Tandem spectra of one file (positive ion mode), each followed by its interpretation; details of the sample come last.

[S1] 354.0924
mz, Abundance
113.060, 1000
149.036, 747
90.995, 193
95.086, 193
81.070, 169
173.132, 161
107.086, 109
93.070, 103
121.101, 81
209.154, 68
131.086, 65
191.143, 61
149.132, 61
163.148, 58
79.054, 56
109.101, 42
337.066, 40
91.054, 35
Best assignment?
Tentative formulas, best first: C17H21ClNO3S+ (score 0.32, explains 100%). Small ions: 149.132 C11H17+, 131.086 C10H11+, 121.101 C9H13+, 113.060 C6H9O2+, 107.086 C8H11+, 95.086 C7H11+, 93.070 C7H9+, 81.070 C6H9+, 79.054 C6H7+. It comes off at 9.7 min.

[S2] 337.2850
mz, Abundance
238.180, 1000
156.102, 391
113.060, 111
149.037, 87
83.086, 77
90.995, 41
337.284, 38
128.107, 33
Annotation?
Likely formula C20H36N2O2 ([M+H]+, ion C20H37N2O2+). (p = 0.85). It comes off at 9.7 min.
Assigned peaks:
83.086 = C6H11+
113.060 = C6H9O2+
156.102 = C8H14NO2+
238.180 = C14H24NO2+ loss of C6H13N
337.284 = precursor

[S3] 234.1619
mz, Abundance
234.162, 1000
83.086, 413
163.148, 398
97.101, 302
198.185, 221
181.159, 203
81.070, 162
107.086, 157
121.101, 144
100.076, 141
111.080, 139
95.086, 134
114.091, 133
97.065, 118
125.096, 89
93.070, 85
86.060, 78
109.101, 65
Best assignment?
[M+H]+ of C12H24ClNO; a weak lead is 12-chlorododecanamide, NC(=O)CCCCCCCCCCCCl or something close to it. (p = 0.68). It comes off at 9.9 min.
Assigned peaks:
81.070 = C6H9+
83.086 = C6H11+
86.060 = C4H8NO+
93.070 = C7H9+
95.086 = C7H11+
97.065 = C6H9O+
97.101 = C7H13+
100.076 = C5H10NO+
107.086 = C8H11+
109.101 = C8H13+
111.080 = C7H11O+
114.091 = C6H12NO+
121.101 = C9H13+
125.096 = C8H13O+
198.185 = C12H24NO+ loss of HCl
234.162 = precursor
Chance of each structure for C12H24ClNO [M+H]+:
12-chlorododecanamide, NC(=O)CCCCCCCCCCCCl 0.68
not listed 0.32

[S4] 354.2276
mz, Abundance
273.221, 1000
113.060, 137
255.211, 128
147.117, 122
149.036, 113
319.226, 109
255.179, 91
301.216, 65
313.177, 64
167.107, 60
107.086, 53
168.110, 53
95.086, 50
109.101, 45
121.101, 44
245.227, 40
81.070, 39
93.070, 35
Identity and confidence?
Likely formula C19H28O5 ([M+NH4]+, ion C19H32NO5+). It comes off at 9.8 min.

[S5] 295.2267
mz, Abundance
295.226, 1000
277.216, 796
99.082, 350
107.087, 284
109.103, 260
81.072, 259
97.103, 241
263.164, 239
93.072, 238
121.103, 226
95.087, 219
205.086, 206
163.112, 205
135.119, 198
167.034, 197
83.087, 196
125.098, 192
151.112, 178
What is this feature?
Ion formula C18H31O3+; adduct and structure open. Much of the strong signal is not assigned to this ion. It comes off at 9.9 min.

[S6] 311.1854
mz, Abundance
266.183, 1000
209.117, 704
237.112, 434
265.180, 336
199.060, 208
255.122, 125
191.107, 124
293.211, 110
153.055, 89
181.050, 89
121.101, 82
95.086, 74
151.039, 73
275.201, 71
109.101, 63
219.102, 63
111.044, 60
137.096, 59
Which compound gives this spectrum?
Likely formula C17H26O5 ([M+H]+, ion C17H27O5+). (p = 0.87). It comes off at 9.8 min.
Assigned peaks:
95.086 = C7H11+
109.101 = C8H13+
111.044 = C6H7O2+
121.101 = C9H13+
137.096 = C9H13O+
151.039 = C8H7O3+
153.055 = C8H9O3+
181.050 = C9H9O4+
191.107 = C12H15O2+
199.060 = C9H11O5+
209.117 = C12H17O3+
237.112 = C13H17O4+ loss of C4H10O
255.122 = C13H19O5+ loss of C4H8
265.180 = C16H25O3+ loss of CH2O2

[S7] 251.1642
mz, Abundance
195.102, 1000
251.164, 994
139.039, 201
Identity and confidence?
Tentatively 3,5-Di-Tert-Butyl-4-Hydroxybenzoic Acid, CC(C)(C)c1cc(C(=O)O)cc(C(C)(C)C)c1O (C15H22O3, [M+H]+). Class: Benzene and substituted derivatives. (p = 0.57). It comes off at 9.8 min.
Assigned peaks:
139.039 = C7H7O3+
195.102 = C11H15O3+ loss of C4H8
251.164 = precursor
Chance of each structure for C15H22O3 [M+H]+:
3,5-Di-Tert-Butyl-4-Hydroxybenzoic Acid, CC(C)(C)c1cc(C(=O)O)cc(C(C)(C)C)c1O 0.57
not listed 0.43

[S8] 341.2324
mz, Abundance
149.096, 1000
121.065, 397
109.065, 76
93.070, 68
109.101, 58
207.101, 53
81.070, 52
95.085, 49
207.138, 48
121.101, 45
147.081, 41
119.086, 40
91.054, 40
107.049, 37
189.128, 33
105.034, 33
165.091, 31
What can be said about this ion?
Best ion formula, uncertain: C19H33O5+. (p = 0.69). It comes off at 9.9 min.
Assigned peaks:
81.070 = C6H9+
93.070 = C7H9+
95.085 = C7H11+
109.065 = C7H9O+
109.101 = C8H13+
121.065 = C8H9O+
121.101 = C9H13+
147.081 = C10H11O+
149.096 = C10H13O+
207.138 = C13H19O2+

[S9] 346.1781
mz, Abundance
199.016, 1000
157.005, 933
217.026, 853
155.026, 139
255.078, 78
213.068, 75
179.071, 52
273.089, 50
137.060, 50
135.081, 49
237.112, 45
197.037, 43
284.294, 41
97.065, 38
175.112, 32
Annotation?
Tentative formulas, best first: C16H29NO5P+ (score 0.21, explains 71%). It comes off at 9.8 min.

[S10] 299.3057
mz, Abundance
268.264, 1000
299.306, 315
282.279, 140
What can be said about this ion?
[M+H]+ of C18H38N2O; a weak lead is N-[3-(methylamino)propyl]tetradecanamide, CCCCCCCCCCCCCC(=O)NCCCNC or something close to it. (p = 0.66). It comes off at 9.7 min.
Assigned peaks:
268.264 = C17H34NO+ loss of CH5N
282.279 = C18H36NO+ loss of NH3
299.306 = precursor
Chance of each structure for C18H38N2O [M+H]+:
N-[3-(methylamino)propyl]tetradecanamide, CCCCCCCCCCCCCC(=O)NCCCNC 0.66
not listed 0.34

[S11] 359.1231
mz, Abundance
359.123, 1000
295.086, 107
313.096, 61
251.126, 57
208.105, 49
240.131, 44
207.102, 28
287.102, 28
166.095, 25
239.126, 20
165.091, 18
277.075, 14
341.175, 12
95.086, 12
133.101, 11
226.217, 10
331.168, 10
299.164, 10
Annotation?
Small ions: 165.091 C10H13O2+, 133.101 C10H13+, 95.086 C7H11+. It comes off at 9.7 min.

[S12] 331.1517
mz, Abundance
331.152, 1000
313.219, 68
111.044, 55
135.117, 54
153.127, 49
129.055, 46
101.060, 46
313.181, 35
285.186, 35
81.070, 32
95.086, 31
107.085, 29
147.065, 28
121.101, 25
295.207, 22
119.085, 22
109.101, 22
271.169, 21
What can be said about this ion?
Likely formula C17H24O5 ([M+Na]+, ion C17H24NaO5+). A better scan would help confirm this. (p = 0.77). It comes off at 9.8 min.
Assigned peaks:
81.070 = C6H9+
95.086 = C7H11+
101.060 = C5H9O2+
107.085 = C8H11+
109.101 = C8H13+
111.044 = C6H7O2+
119.085 = C9H11+
121.101 = C9H13+
129.055 = C6H9O3+
135.117 = C10H15+
147.065 = C6H11O4+
153.127 = C10H17O+
331.152 = precursor

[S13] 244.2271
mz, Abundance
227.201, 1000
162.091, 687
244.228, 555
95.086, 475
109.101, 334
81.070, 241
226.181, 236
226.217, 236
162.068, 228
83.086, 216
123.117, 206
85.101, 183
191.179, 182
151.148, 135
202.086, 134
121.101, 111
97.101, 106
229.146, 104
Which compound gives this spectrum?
[M+H]+ of C14H29NO2; a weak lead is N-lauroylethanolamine, CCCCCCCCCCCC(=O)NCCO or something close to it. Class: Organonitrogen compounds. (p = 0.69). It comes off at 9.9 min.
Assigned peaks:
81.070 = C6H9+
83.086 = C6H11+
85.101 = C6H13+
95.086 = C7H11+
97.101 = C7H13+
109.101 = C8H13+
121.101 = C9H13+
123.117 = C9H15+
151.148 = C11H19+ loss of C3H11NO2
191.179 = C14H23+ loss of 2 H2O + NH3
226.217 = C14H28NO+ loss of H2O
227.201 = C14H27O2+ loss of NH3
244.228 = precursor

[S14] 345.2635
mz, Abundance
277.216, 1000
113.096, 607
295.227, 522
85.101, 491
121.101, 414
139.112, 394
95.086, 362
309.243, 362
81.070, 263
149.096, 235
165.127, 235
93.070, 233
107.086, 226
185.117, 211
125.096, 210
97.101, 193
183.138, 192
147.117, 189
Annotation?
Tentatively the lipid FA 18:1;O3 methyl ester (C19H36O5, [M+H]+). (p = 0.54). It comes off at 9.7 min.
Assigned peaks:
81.070 = C6H9+
85.101 = C6H13+
93.070 = C7H9+
95.086 = C7H11+
97.101 = C7H13+
107.086 = C8H11+
113.096 = C7H13O+
121.101 = C9H13+
125.096 = C8H13O+
139.112 = C9H15O+
147.117 = C11H15+
149.096 = C10H13O+
165.127 = C11H17O+
183.138 = C11H19O2+
185.117 = C10H17O3+
277.216 = C18H29O2+ loss of CH8O3
295.227 = C18H31O3+ loss of CH6O2
309.243 = C19H33O3+ loss of 2 H2O

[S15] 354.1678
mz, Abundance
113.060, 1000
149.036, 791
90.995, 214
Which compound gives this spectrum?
Tentative formulas, best first: C14H29NO7P+ (score 0.82, explains 89%). Under C14H29NO7P+: fragments: 149.036 C5H10O3P+, 113.060 C6H9O2+. It comes off at 9.8 min.

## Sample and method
Source given for the study: environmental samples
Mass spectrometer: Q Exactive
Method: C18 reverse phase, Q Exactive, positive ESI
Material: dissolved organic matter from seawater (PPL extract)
Extract: solid phase extraction (PPL), methanol
Study: Lab ETNP 2017 and 2018
